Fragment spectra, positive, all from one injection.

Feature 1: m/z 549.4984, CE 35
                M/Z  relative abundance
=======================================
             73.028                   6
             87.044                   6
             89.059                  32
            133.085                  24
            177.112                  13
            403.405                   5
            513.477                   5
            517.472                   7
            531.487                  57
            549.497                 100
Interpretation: Tentative composition C34H65N2O3+. Confidence 0.53. The spectrum may be mixed. Eluted at 2.9 min.
Possible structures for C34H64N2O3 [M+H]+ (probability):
CCCCCCCCCCCCC(O)C1CCC(C(O)CCCCCCCCCCCCc2ccnn2C)O1, p=40%
other, p=60%
Fragment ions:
73.028: C3H5O2+
87.044: C4H7O2+
403.405: C27H51N2+ (C7H14O3 lost)
513.477: C34H61N2O+ (2 H2O lost)
517.472: C33H61N2O2+ (CH4O lost)
531.487: C34H63N2O2+ (H2O lost)
549.497: C34H65N2O3+ (precursor)

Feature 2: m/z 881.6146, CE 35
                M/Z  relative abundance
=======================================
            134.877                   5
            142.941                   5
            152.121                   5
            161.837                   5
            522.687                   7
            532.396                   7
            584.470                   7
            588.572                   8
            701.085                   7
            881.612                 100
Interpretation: Tentative composition C44H90NaO15+. This ion alone may not settle the call. Eluted at 2.9 min.

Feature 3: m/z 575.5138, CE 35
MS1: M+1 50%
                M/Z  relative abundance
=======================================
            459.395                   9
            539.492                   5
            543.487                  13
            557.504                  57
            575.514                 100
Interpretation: Tentative composition C36H67N2O3+. Confidence 0.67. Eluted at 2.9 min.
Fragment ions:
459.395: C29H51N2O2+ (C7H16O lost)
539.492: C36H63N2O+ (2 H2O lost)
543.487: C35H63N2O2+ (CH4O lost)
557.504: C36H65N2O2+ (H2O lost)
575.514: C36H67N2O3+ (precursor)

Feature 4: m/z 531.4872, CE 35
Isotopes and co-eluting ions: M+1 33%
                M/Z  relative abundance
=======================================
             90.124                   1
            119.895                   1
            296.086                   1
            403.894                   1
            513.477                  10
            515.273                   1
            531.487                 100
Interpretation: Tentative composition C34H63N2O2+. Confidence 0.71. Eluted at 2.9 min.
Fragment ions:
513.477: C34H61N2O+ (H2O lost)
531.487: C34H63N2O2+ (precursor)

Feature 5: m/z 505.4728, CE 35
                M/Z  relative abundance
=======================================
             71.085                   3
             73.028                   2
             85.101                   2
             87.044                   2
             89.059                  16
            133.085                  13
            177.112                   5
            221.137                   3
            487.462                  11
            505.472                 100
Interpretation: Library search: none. No confident formula. Precursor loses H2O to 487.462. By mass alone: 89.059 C4H9O2+, 87.044 C4H7O2+, 85.101 C6H13+, 73.028 C3H5O2+, 71.085 C5H11+. The spectrum may be mixed. Eluted at 2.9 min.

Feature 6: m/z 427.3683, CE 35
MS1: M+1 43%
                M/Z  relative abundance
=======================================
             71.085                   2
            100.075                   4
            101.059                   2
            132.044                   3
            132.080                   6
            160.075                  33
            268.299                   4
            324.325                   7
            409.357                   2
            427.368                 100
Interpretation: [M+H]+ of C28H46N2O; a weak lead is CCCCCCCCC=CCCCCCCCCNCCc1c[nH]c2ccc(O)cc12 or something close to it. Confidence 0.54. Eluted at 2.9 min.
Possible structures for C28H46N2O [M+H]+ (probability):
CCCCCCCCC=CCCCCCCCCNCCc1c[nH]c2ccc(O)cc12, p=54%
other, p=46%
Fragment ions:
71.085: C5H11+
100.075: C5H10NO+
132.044: C8H6NO+
132.080: C9H10N+
160.075: C10H10NO+
268.299: C18H38N+ (C10H9NO lost)
324.325: C21H42NO+ (C7H5N lost)
409.357: C28H45N2+ (H2O lost)
427.368: C28H47N2O+ (precursor)

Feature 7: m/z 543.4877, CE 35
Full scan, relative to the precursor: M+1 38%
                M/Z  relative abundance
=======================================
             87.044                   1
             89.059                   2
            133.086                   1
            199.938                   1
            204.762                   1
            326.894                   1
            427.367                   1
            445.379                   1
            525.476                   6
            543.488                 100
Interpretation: Tentative composition C35H63N2O2+. Confidence 0.74. Eluted at 2.9 min.
Fragment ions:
87.044: C4H7O2+
427.367: C28H47N2O+ (C7H16O lost)
445.379: C28H49N2O2+ (C7H14 lost)
525.476: C35H61N2O+ (H2O lost)
543.488: C35H63N2O2+ (precursor)

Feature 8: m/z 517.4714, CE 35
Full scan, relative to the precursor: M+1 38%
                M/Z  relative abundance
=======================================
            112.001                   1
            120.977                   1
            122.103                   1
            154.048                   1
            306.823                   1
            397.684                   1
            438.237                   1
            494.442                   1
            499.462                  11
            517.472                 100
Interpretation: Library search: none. Ranked ion formulas (unconfirmed): C33H61N2O2+, score 0.89; C31H66O3P+, score 0.11. The first would be C33H60N2O2 as [M+H]+. Precursor loses H2O to 499.462. Eluted at 2.9 min.

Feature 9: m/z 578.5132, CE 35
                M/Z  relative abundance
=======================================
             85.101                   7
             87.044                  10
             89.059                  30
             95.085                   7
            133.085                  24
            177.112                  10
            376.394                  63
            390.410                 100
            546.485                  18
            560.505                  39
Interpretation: Tentative composition C36H68NO4+. Confidence 0.82. The spectrum may be mixed. Eluted at 2.9 min.
Fragment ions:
85.101: C6H13+
87.044: C4H7O2+
95.085: C7H11+
376.394: C26H50N+
390.410: C27H52N+ (C9H16O4 lost)
546.485: C35H64NO3+ (CH4O lost)

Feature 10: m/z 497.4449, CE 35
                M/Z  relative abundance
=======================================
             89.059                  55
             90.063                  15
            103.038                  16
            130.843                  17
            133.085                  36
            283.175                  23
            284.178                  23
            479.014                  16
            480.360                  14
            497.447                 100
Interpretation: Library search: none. No confident formula. By mass alone: 103.038 C4H7O3+, 89.059 C4H9O2+. The spectrum may be mixed. Eluted at 3.0 min.

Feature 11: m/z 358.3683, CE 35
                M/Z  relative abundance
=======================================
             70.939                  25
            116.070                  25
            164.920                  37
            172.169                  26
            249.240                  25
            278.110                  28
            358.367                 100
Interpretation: Tentative composition C22H48NO2+. This scan alone may not settle the call. Eluted at 3.0 min.

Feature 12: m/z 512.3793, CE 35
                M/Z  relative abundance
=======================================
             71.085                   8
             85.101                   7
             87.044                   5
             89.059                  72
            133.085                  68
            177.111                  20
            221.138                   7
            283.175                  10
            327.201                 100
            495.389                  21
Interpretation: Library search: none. Ranked ion formulas (unconfirmed): C25H54NO9+, score 0.45. By mass alone: 89.059 C4H9O2+, 85.101 C6H13+, 71.085 C5H11+. Eluted at 3.0 min.

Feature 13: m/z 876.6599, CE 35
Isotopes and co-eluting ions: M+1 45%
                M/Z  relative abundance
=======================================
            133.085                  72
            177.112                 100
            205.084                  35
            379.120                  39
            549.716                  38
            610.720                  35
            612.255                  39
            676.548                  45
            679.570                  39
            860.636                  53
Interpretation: The ion is C44H94NO15+. This scan alone may not settle the call. Eluted at 3.0 min.

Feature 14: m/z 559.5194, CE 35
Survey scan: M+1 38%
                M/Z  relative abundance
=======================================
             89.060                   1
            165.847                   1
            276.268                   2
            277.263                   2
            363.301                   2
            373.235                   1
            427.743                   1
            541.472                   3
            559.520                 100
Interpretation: Tentative composition C36H67N2O2+. This scan alone may not settle the call. Confidence 0.69. Eluted at 3.0 min.
Fragment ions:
276.268: C19H34N+
277.263: C18H33N2+
363.301: C22H39N2O2+ (C14H28 lost)
559.520: C36H67N2O2+ (precursor)

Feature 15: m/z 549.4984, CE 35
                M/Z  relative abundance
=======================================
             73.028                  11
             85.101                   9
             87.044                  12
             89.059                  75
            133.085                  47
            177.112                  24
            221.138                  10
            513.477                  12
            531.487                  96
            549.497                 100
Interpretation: Tentative composition C34H65N2O3+. Confidence 0.53. The spectrum may be mixed. Eluted at 3.0 min.
Possible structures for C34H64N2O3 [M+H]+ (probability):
CCCCCCCCCCCCC(O)C1CCC(C(O)CCCCCCCCCCCCc2ccnn2C)O1, p=40%
other, p=60%
Fragment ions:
73.028: C3H5O2+
85.101: C6H13+
87.044: C4H7O2+
513.477: C34H61N2O+ (2 H2O lost)
531.487: C34H63N2O2+ (H2O lost)
549.497: C34H65N2O3+ (precursor)

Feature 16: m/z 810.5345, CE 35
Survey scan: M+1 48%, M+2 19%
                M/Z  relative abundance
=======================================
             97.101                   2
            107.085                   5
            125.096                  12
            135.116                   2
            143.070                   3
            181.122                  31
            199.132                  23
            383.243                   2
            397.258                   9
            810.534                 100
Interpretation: [M+NH4]+ of C44H72O12; a weak lead is CCC1CC2CCC(O2)C(C)C(=O)OC(C(C)C)CC2CCC(O2)C(C)C(=O)OC(CC)CC2CCC(O2)C(C)C(=O)OC(C)CC2CCC(O2)C(C)C(=O)O1 or something close to it. Confidence 0.53. Eluted at 3.0 min.
Possible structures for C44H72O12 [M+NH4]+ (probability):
Tetranactin, CCC1CC2CCC(O2)C(C)C(=O)OC(CC)CC2CCC(O2)C(C)C(=O)OC(CC)CC2CCC(O2)C(C)C(=O)OC(CC)CC2CCC(O2)C(C)C(=O)O1, p=30%
CCC1CC2CCC(O2)C(C)C(=O)OC(C(C)C)CC2CCC(O2)C(C)C(=O)OC(CC)CC2CCC(O2)C(C)C(=O)OC(C)CC2CCC(O2)C(C)C(=O)O1, p=15%
CCC1CC2CCC(O2)C(C)C(=O)OC(C)CC2CCC(O2)C(C)C(=O)OC(C(C)C)CC2CCC(O2)C(C)C(=O)OC(CC)CC2CCC(O2)C(C)C(=O)O1, p=10%
other, p=45%
Fragment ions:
97.101: C7H13+
107.085: C8H11+
125.096: C8H13O+
135.116: C10H15+
143.070: C7H11O3+
181.122: C11H17O2+
199.132: C11H19O3+
397.258: C22H37O6+
810.534: C44H76NO12+ (precursor)

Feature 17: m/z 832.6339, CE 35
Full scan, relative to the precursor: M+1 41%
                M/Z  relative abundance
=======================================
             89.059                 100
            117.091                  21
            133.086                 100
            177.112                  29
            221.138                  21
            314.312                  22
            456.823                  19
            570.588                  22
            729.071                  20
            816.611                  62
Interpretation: [M+NH4]+ of C42H86O14; a weak lead is CCCCCCCCCCCCCCCCOCCOCCOCCOCCOCCOCCOCCOCCOCCOCCOCCOCCOCCO or something close to it. Confidence 0.52. Eluted at 3.0 min.
Possible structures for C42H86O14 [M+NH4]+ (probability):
CCCCCCCCCCCCCCCCOCCOCCOCCOCCOCCOCCOCCOCCOCCOCCOCCOCCOCCO, p=52%
other, p=48%
Fragment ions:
89.059: C4H9O2+
117.091: C6H13O2+
177.112: C8H17O4+
221.138: C10H21O5+

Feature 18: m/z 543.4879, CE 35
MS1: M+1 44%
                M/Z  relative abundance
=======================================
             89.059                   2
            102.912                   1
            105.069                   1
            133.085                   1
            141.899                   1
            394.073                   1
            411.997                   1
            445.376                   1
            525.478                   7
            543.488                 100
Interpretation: Tentative composition C35H63N2O2+. This scan alone may not settle the call. Confidence 0.72. Eluted at 3.0 min.
Fragment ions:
105.069: C8H9+
445.376: C28H49N2O2+ (C7H14 lost)
525.478: C35H61N2O+ (H2O lost)
543.488: C35H63N2O2+ (precursor)

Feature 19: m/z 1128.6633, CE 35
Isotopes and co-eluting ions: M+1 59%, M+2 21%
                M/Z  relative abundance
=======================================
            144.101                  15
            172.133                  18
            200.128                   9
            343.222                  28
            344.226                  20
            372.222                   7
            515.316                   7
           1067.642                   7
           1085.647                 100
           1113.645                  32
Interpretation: Likely formula C54H90N6O18 ([M+NH4]+, ion C54H94N7O18+). Eluted at 3.0 min.

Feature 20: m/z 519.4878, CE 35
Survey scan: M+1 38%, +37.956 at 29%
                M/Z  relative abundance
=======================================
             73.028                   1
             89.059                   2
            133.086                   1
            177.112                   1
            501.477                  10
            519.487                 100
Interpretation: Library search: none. No confident formula. Precursor loses H2O to 501.477. By mass alone: 89.059 C4H9O2+, 73.028 C3H5O2+. Eluted at 3.0 min.

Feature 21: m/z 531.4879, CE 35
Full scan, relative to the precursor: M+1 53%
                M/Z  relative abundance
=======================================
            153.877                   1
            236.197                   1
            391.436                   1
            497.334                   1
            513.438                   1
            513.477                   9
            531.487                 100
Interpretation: Tentative composition C34H63N2O2+. Confidence 0.71. Eluted at 3.0 min.
Possible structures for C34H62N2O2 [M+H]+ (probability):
CCCCCCCCCCCCCCCCCCN1C(=O)C2(CCCCC2C)NC2(CCCCC2C)C1=O, p=11%
other, p=89%
Fragment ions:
513.477: C34H61N2O+ (H2O lost)
531.487: C34H63N2O2+ (precursor)

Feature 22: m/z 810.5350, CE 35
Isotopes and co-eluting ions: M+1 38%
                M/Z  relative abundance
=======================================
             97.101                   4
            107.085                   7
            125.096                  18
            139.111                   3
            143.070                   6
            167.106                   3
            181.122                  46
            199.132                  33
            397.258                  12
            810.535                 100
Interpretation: [M+NH4]+ of C44H72O12; a weak lead is CCC1CC2CCC(O2)C(C)C(=O)OC(C(C)C)CC2CCC(O2)C(C)C(=O)OC(CC)CC2CCC(O2)C(C)C(=O)OC(C)CC2CCC(O2)C(C)C(=O)O1 or something close to it. Confidence 0.53. Eluted at 3.0 min.
Possible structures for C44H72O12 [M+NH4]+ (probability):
Tetranactin, CCC1CC2CCC(O2)C(C)C(=O)OC(CC)CC2CCC(O2)C(C)C(=O)OC(CC)CC2CCC(O2)C(C)C(=O)OC(CC)CC2CCC(O2)C(C)C(=O)O1, p=30%
CCC1CC2CCC(O2)C(C)C(=O)OC(C(C)C)CC2CCC(O2)C(C)C(=O)OC(CC)CC2CCC(O2)C(C)C(=O)OC(C)CC2CCC(O2)C(C)C(=O)O1, p=15%
CCC1CC2CCC(O2)C(C)C(=O)OC(C)CC2CCC(O2)C(C)C(=O)OC(C(C)C)CC2CCC(O2)C(C)C(=O)OC(CC)CC2CCC(O2)C(C)C(=O)O1, p=10%
other, p=45%
Fragment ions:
97.101: C7H13+
107.085: C8H11+
125.096: C8H13O+
139.111: C9H15O+
143.070: C7H11O3+
167.106: C10H15O2+
181.122: C11H17O2+
199.132: C11H19O3+
397.258: C22H37O6+
810.535: C44H76NO12+ (precursor)

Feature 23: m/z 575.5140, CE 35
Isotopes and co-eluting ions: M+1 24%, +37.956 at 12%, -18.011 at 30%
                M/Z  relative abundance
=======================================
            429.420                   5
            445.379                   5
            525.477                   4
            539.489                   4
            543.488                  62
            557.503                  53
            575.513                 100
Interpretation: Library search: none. Ranked ion formulas (unconfirmed): C36H67N2O3+, score 0.86. The first would be C36H66N2O3 as [M+H]+. Under C36H67N2O3+: peaks explained: 557.503 C36H65N2O2+, 543.488 C35H63N2O2+, 525.477 C35H61N2O+, 445.379 C28H49N2O2+, 429.420 C29H53N2+. Precursor loses H2O to 557.503, CH4O to 543.488. Eluted at 3.0 min.

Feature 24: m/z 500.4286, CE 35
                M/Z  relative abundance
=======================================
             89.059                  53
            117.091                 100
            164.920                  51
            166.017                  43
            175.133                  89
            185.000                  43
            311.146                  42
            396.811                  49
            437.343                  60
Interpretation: Tentative composition C29H58NO5+. This scan alone may not settle the call. The spectrum may be mixed. Eluted at 3.0 min.

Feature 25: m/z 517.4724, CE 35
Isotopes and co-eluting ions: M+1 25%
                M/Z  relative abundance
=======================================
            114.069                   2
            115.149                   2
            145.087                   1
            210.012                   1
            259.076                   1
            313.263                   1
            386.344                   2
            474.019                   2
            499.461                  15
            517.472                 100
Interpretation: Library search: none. Ranked ion formulas (unconfirmed): C33H61N2O2+, score 0.78; C31H66O3P+, score 0.12. The first would be C33H60N2O2 as [M+H]+. Precursor loses H2O to 499.461. Eluted at 3.1 min.

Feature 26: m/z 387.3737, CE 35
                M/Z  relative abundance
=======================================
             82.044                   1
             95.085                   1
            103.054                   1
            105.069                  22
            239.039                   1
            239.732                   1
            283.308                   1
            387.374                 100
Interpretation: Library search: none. Ranked ion formulas (unconfirmed): C26H47N2+, score 0.44. By mass alone: 105.069 C8H9+, 103.054 C8H7+. Eluted at 3.1 min.

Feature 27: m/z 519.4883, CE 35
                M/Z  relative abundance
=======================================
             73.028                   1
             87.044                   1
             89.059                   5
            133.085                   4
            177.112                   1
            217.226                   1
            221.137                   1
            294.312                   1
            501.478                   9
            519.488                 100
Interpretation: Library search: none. No confident formula. Precursor loses H2O to 501.478. By mass alone: 89.059 C4H9O2+, 87.044 C4H7O2+, 73.028 C3H5O2+. The spectrum may be mixed. Eluted at 3.1 min.

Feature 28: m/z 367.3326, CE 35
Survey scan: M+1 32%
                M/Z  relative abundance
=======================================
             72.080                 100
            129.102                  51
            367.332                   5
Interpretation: Likely formula C22H42N2O2 ([M+H]+, ion C22H43N2O2+). Confidence 0.73. Eluted at 3.1 min.
Possible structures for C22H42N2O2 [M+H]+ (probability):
CCCCCCCCCCCCCCCC(=O)NCC(=O)N1CCCC1 (in silico), p=14%
other, p=86%
Fragment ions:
72.080: C4H10N+
129.102: C6H13N2O+
367.332: C22H43N2O2+ (precursor)

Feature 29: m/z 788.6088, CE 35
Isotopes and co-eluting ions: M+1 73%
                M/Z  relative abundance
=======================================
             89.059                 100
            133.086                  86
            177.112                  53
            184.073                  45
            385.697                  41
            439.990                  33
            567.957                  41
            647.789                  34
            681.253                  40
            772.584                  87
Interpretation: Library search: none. No confident formula. By mass alone: 89.059 C4H9O2+. Eluted at 3.1 min.

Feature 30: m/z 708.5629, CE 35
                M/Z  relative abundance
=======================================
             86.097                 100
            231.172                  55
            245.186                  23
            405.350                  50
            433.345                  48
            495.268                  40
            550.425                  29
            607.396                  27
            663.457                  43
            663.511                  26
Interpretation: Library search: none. No confident formula. By mass alone: 86.097 C5H12N+. The spectrum may be mixed. Eluted at 3.1 min.

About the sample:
Organism or sample type: Homo sapiens
Mass spectrometer: Obitrap ID-X Tribrid
Sample: decomposition stage: Skeletonised; method: reversed-phase C18, positive ESI, lipidomics; clinical group: deceased body donor; material: tibial bone; time: 219 days post-mortem
Dataset: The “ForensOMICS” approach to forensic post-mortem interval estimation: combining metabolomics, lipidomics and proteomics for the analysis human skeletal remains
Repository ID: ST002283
